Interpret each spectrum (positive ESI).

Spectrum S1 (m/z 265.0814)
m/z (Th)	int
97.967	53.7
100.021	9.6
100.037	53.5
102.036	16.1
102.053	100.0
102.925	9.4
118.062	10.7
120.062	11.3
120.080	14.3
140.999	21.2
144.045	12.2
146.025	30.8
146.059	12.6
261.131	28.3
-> Low-mass fragments fit 102.053 C4H8NO2+. Elutes at 1.8 min.

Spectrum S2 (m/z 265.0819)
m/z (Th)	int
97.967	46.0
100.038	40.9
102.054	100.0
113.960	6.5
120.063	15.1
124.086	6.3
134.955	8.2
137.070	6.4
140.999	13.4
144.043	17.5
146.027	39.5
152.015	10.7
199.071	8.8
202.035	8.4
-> Low-mass fragments fit 120.063 C4H10NO3+, 102.054 C4H8NO2+. Elutes at 2.0 min.

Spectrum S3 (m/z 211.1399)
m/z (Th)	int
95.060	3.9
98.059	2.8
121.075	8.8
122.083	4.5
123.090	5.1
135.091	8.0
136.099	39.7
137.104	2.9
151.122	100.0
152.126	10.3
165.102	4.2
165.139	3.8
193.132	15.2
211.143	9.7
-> C11H19N2O2+; most likely C11H18N2O2 as [M+H]+. No structure assigned. Elutes at 2.0 min.
Peaks:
  121.075 C7H9N2+ (C4H10O2 lost)
  123.090 C7H11N2+ (C4H8O2 lost)
  135.091 C8H11N2+ (C3H8O2 lost)
  151.122 C9H15N2+ (C2H4O2 lost)
  165.102 C9H13N2O+ (C2H6O lost)
  193.132 C11H17N2O+ (H2O lost)
  211.143 precursor

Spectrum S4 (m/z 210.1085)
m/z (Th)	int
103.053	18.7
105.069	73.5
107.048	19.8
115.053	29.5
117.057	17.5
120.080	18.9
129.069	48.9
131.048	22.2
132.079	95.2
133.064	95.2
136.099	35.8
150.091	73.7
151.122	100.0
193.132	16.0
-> Tentative composition C11H16NO3+. A better scan would help confirm this. Elutes at 1.8 min.
Peaks:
  103.053 C8H7+
  105.069 C8H9+
  107.048 C7H7O+
  115.053 C9H7+ (C2H9NO3 lost)
  120.080 C8H10N+ (C3H6O3 lost)
  129.069 C10H9+ (CH7NO3 lost)
  131.048 C9H7O+ (C2H9NO2 lost)
  132.079 C9H10N+ (C2H6O3 lost)
  133.064 C9H9O+ (C2H7NO2 lost)
  150.091 C9H12NO+ (C2H4O2 lost)

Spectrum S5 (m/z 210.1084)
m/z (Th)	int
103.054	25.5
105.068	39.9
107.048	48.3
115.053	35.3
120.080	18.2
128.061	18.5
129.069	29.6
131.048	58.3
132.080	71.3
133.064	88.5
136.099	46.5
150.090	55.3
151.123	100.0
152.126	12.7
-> Tentative composition C11H16NO3+. A better scan would help confirm this. Elutes at 1.7 min.
Peaks:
  103.054 C8H7+
  105.068 C8H9+
  107.048 C7H7O+
  115.053 C9H7+ (C2H9NO3 lost)
  120.080 C8H10N+ (C3H6O3 lost)
  129.069 C10H9+ (CH7NO3 lost)
  131.048 C9H7O+ (C2H9NO2 lost)
  132.080 C9H10N+ (C2H6O3 lost)
  133.064 C9H9O+ (C2H7NO2 lost)
  150.090 C9H12NO+ (C2H4O2 lost)

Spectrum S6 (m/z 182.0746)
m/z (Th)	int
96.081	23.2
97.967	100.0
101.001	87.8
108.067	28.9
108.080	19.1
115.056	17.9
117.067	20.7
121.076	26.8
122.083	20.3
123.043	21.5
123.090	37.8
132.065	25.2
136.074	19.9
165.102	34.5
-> Low-mass fragments fit 96.081 C6H10N+. Elutes at 1.9 min.

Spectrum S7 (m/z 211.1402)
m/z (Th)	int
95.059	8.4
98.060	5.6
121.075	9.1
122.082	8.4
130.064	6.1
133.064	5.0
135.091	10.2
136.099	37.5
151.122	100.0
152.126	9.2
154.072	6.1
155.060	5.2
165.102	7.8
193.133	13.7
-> C11H19N2O2+; most likely C11H18N2O2 as [M+H]+. No structure assigned. Elutes at 2.0 min.
Peaks:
  95.059 C5H7N2+
  98.060 C5H8NO+
  121.075 C7H9N2+ (C4H10O2 lost)
  130.064 C9H8N+ (C2H11NO2 lost)
  133.064 C9H9O+ (C2H10N2O lost)
  135.091 C8H11N2+ (C3H8O2 lost)
  151.122 C9H15N2+ (C2H4O2 lost)
  165.102 C9H13N2O+ (C2H6O lost)
  193.133 C11H17N2O+ (H2O lost)

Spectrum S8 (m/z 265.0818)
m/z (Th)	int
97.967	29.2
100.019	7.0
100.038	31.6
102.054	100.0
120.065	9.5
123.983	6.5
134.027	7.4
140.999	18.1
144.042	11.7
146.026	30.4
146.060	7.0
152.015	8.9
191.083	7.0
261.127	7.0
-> Low-mass fragments fit 120.065 C4H10NO3+, 102.054 C4H8NO2+. Elutes at 1.8 min.

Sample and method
Organism: Photorhabdus or Xenorhabdus
Mass spectrometer: impact
Study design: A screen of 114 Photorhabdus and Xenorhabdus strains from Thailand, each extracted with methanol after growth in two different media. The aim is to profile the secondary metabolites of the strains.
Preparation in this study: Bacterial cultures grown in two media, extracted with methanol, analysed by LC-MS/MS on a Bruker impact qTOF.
Material: bacterial culture extract
Extract: methanol
Method: Bruker impact qTOF LC-MS/MS
Project: PhotoXeno Thai screen
Tags: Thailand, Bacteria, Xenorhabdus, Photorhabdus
